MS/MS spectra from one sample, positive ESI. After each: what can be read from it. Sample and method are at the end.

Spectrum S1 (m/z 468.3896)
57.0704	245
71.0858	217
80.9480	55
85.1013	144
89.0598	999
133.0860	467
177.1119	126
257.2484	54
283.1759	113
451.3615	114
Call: Tentatively Hexaethylene glycol monododecyl ether, CCCCCCCCCCCCOCCOCCOCCOCCOCCOCCO or a related isomer (C24H50O7, [M+NH4]+). Likely class: Organooxygen compounds. RT = 4.9 min.
Chance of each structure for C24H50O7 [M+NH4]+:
- Hexaethylene glycol monododecyl ether, CCCCCCCCCCCCOCCOCCOCCOCCOCCOCCO: 0.56
- other: 0.44
Peak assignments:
- m/z 451.3615 C24H51O7+ (NH3 lost)
- m/z 283.1759 C12H27O7+
- m/z 257.2484 C16H33O2+
- m/z 85.1013 C6H13+
- m/z 71.0858 C5H11+
- m/z 57.0704 C4H9+

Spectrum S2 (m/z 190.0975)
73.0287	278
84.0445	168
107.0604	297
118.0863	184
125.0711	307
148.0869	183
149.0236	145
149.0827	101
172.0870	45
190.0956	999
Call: Losses from the precursor: H2O to 172.0870, C2H2O to 148.0869. By mass alone: 148.0869 C8H10N3+, 107.0604 C6H7N2+, 84.0445 C4H6NO+. Often a marker: 84.0445 (glutamate or glutamine fragment); isomers are possible. No formula scored well. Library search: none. RT = 4.9 min

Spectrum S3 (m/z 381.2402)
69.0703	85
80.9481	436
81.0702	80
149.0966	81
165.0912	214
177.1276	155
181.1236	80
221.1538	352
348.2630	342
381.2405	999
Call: By mass alone: 149.0966 C10H13O+, 81.0702 C6H9+, 69.0703 C5H9+. No formula scored well. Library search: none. RT = 5.0 min

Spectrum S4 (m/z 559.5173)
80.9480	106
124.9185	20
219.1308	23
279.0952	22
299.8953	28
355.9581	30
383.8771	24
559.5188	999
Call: The ion is C34H68N2NaO2+. Another ion of the same compound would help confirm this. RT = 5.0 min

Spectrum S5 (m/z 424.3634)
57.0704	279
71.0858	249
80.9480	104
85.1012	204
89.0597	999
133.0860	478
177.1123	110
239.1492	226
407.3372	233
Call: Tentatively Laureth-5, CCCCCCCCCCCCOCCOCCOCCOCCOCCO or a related isomer (C22H46O6, [M+NH4]+). Likely class: Organooxygen compounds. RT = 4.9 min.
Chance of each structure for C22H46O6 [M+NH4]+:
- Laureth-5, CCCCCCCCCCCCOCCOCCOCCOCCOCCO: 0.69
- CCCCCC(C)CCCCCOCCOCCOCCOCCOCCO: 0.07
- CCCCCCCCC(C)CCOCCOCCOCCOCCOCCO: 0.06
- CCCCCCC(C)CCCCOCCOCCOCCOCCOCCO: 0.03
- other: 0.15
Peak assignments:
- m/z 407.3372 C22H47O6+ (NH3 lost)
- m/z 239.1492 C10H23O6+
- m/z 85.1012 C6H13+
- m/z 71.0858 C5H11+
- m/z 57.0704 C4H9+

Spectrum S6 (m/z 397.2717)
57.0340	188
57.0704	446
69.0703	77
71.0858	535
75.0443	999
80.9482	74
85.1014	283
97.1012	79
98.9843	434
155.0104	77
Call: A weak lead: LPA O-16:0, C19H41O6P, [M+H]+. RT = 4.9 min.
Peak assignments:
- m/z 155.0104 C3H8O5P+
- m/z 98.9843 H4O4P+
- m/z 97.1012 C7H13+
- m/z 85.1014 C6H13+
- m/z 75.0443 C3H7O2+
- m/z 71.0858 C5H11+
- m/z 69.0703 C5H9+
- m/z 57.0704 C4H9+
- m/z 57.0340 C3H5O+

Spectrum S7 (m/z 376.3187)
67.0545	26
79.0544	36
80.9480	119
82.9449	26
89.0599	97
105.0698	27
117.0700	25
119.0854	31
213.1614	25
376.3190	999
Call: Tentative composition C24H42NO2+. This scan alone may not settle the call. RT = 5.0 min.
Peak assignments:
- m/z 376.3190 C24H42NO2+ precursor
- m/z 119.0854 C9H11+
- m/z 117.0700 C9H9+
- m/z 105.0698 C8H9+
- m/z 79.0544 C6H7+
- m/z 67.0545 C5H7+

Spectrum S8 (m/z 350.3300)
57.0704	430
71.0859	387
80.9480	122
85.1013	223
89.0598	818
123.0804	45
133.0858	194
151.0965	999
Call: By mass alone: 89.0598 C4H9O2+, 85.1013 C6H13+, 71.0859 C5H11+, 57.0704 C4H9+. Often a marker: 89.0598 (polyethylene glycol unit); isomers are possible. No formula scored well. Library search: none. RT = 5.0 min

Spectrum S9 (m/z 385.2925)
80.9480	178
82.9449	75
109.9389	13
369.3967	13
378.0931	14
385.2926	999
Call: The ion is C20H42NaO5+. Another ion of the same compound would help confirm this. RT = 4.9 min

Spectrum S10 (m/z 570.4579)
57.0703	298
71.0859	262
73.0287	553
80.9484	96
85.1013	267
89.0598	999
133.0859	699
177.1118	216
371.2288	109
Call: Tentatively CCCCCCCCCCCCCOCCOCCOCCOCCOCCOCCOCCOCCO or a related isomer (C29H60O9, [M+NH4]+). Likely class: Organooxygen compounds. RT = 5.0 min.
Chance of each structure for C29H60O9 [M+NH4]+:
- CCCCCCCCCCCCCOCCOCCOCCOCCOCCOCCOCCOCCO: 0.54
- CC(C)CCCCCCCCCCOCCOCCOCCOCCOCCOCCOCCOCCO: 0.05
- CCCCCCCCCCCC(C)OCCOCCOCCOCCOCCOCCOCCOCCO: 0.04
- other: 0.37
Peak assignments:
- m/z 371.2288 C16H35O9+
- m/z 177.1118 C8H17O4+
- m/z 133.0859 C6H13O3+
- m/z 89.0598 C4H9O2+
- m/z 85.1013 C6H13+
- m/z 73.0287 C3H5O2+
- m/z 71.0859 C5H11+
- m/z 57.0703 C4H9+

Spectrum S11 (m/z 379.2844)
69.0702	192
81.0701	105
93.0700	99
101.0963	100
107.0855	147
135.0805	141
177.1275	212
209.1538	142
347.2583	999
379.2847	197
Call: Ion C23H39O4+, likely [M+H]+ of C23H38O4; structure open. RT = 5.1 min.
Peak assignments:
- m/z 379.2847 C23H39O4+ precursor
- m/z 347.2583 C22H35O3+ (CH4O lost)
- m/z 209.1538 C13H21O2+
- m/z 177.1275 C12H17O+
- m/z 135.0805 C9H11O+
- m/z 107.0855 C8H11+
- m/z 101.0963 C6H13O+
- m/z 93.0700 C7H9+
- m/z 81.0701 C6H9+
- m/z 69.0702 C5H9+

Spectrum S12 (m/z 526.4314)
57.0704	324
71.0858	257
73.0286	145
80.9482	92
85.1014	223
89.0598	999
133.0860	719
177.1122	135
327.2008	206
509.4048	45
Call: Likely CCCCCCCCCCCCCOCCOCCOCCOCCOCCOCCOCCO or a close isomer (C27H56O8, [M+NH4]+). Likely class: Organooxygen compounds. RT = 5.0 min.
Chance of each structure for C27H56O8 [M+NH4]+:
- CCCCCCCCCCCCCOCCOCCOCCOCCOCCOCCOCCO: 0.70
- CC(C)CCCCCCCCCCOCCOCCOCCOCCOCCOCCOCCO: 0.04
- other: 0.26
Peak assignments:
- m/z 509.4048 C27H57O8+ (NH3 lost)
- m/z 327.2008 C14H31O8+
- m/z 85.1014 C6H13+
- m/z 73.0286 C3H5O2+
- m/z 71.0858 C5H11+
- m/z 57.0704 C4H9+

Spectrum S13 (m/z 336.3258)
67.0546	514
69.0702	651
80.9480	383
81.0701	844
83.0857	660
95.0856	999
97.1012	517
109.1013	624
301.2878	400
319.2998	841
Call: A weak lead: FA 22:2 amide, C22H41NO, [M+H]+. RT = 5.0 min.
Peak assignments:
- m/z 319.2998 C22H39O+ (NH3 lost)
- m/z 301.2878 C22H37+ (H2O + NH3 lost)
- m/z 109.1013 C8H13+
- m/z 97.1012 C7H13+
- m/z 95.0856 C7H11+
- m/z 83.0857 C6H11+
- m/z 81.0701 C6H9+
- m/z 69.0702 C5H9+
- m/z 67.0546 C5H7+

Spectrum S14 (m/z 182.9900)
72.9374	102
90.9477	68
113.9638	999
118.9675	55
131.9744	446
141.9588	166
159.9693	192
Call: Likely inorganic or metal-containing ion. This scan alone may not settle the call. RT = 5.0 min

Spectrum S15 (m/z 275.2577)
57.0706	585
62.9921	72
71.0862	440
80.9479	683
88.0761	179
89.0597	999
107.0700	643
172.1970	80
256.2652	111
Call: Tentatively 2-(2-dodecoxyethoxy)ethanol, CCCCCCCCCCCCOCCOCCO or a related isomer (C16H34O3, [M+H]+). Likely class: Organooxygen compounds. RT = 5.0 min.
Chance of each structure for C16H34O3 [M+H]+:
- 2-(2-dodecoxyethoxy)ethanol, CCCCCCCCCCCCOCCOCCO: 0.65
- 3-dodecoxy-2-methoxypropan-1-ol, CCCCCCCCCCCCOCC(CO)OC: 0.03
- other: 0.32
Peak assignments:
- m/z 107.0700 C4H11O3+
- m/z 71.0862 C5H11+
- m/z 57.0706 C4H9+

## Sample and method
Source given for the study: environmental samples
Instrument: Q Exactive
Preparation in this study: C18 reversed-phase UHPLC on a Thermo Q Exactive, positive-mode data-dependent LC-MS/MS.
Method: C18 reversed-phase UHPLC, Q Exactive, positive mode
Dataset: EMP 500 Metabolomics
